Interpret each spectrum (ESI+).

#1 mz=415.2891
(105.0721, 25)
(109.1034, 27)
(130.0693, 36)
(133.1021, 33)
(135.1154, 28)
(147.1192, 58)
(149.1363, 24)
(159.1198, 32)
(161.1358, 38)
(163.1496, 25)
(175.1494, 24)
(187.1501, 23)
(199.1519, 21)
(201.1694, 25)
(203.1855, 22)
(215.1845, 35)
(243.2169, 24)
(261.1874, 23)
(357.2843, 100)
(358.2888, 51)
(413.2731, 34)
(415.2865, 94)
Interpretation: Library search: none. Formula: undetermined. Low-mass fragments fit 133.1021 C10H13+. Elutes at 7.7 min.

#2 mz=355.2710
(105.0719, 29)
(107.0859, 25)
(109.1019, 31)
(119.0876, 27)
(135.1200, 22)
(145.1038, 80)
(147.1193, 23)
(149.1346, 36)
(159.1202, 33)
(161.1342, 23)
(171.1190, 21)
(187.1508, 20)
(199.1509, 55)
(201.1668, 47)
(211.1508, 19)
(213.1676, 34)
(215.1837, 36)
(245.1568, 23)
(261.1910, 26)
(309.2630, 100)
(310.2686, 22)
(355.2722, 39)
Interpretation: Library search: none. Formula: undetermined. Neutral losses: CH2O2 to 309.2630. Low-mass fragments fit 109.1019 C8H13+, 107.0859 C8H11+. Elutes at 7.9 min.

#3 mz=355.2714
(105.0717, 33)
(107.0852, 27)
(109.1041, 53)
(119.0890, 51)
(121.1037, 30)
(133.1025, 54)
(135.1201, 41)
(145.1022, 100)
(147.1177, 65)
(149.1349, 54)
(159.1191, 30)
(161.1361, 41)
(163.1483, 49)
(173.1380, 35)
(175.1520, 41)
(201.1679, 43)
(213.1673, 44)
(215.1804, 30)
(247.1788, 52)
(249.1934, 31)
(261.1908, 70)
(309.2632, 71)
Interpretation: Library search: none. Formula: undetermined. Low-mass fragments fit 173.1380 C7H17N4O+, 163.1483 C12H19+, 147.1177 C11H15+, 107.0852 C8H11+. Elutes at 7.9 min.

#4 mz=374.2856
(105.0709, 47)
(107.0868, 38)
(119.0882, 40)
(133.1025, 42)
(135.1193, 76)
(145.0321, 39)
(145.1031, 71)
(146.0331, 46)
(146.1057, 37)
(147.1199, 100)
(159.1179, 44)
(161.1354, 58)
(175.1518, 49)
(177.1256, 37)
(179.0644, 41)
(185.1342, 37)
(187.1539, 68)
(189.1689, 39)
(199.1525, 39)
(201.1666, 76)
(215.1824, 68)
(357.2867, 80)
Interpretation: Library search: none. Formula: undetermined. Low-mass fragments fit 105.0709 C8H9+. Elutes at 8.0 min.

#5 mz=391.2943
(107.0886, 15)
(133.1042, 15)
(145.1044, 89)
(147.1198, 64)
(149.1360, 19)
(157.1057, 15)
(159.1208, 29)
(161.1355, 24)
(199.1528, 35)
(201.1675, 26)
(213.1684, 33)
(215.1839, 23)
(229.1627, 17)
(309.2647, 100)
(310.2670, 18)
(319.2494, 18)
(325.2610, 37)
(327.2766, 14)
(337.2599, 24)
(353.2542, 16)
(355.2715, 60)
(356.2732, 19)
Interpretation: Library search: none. Formula: undetermined. Neutral losses: 2 H2O to 355.2715, 3 H2O to 337.2599, CH2O2 + H2O to 327.2766. Elutes at 8.0 min.

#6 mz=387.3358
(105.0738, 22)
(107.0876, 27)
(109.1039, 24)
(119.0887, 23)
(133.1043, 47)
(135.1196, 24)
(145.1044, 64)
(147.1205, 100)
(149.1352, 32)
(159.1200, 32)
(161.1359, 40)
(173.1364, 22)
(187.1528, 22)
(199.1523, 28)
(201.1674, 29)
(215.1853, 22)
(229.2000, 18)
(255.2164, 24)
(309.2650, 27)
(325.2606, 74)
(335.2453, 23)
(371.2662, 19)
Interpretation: Ion formula probably C25H43N2O+. Some main peaks are unassigned, so the spectrum may be mixed. Elutes at 8.1 min.

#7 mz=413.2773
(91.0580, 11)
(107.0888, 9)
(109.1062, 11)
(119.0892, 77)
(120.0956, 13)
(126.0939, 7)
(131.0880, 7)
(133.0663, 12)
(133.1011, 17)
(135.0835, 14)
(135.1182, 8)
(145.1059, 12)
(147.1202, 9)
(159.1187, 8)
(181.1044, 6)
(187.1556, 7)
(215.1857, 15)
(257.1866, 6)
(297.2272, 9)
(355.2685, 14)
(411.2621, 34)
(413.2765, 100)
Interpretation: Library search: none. Formula: undetermined. Low-mass fragments fit 133.1011 C10H13+. Elutes at 8.1 min.

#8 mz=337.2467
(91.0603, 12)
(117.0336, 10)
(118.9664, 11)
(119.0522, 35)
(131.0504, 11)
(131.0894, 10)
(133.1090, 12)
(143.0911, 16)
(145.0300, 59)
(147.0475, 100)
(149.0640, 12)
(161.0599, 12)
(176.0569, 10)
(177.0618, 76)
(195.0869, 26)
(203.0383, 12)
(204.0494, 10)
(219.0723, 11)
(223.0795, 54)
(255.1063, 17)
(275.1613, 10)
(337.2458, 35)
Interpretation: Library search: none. Formula: undetermined. Elutes at 8.1 min.

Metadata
Listed for the study as a whole: Homo sapiens, Rattus norvegicus
Acquired on: maXis
Preparation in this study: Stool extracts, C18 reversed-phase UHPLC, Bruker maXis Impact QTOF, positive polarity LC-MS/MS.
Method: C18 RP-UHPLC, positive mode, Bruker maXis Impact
Material: stool
Data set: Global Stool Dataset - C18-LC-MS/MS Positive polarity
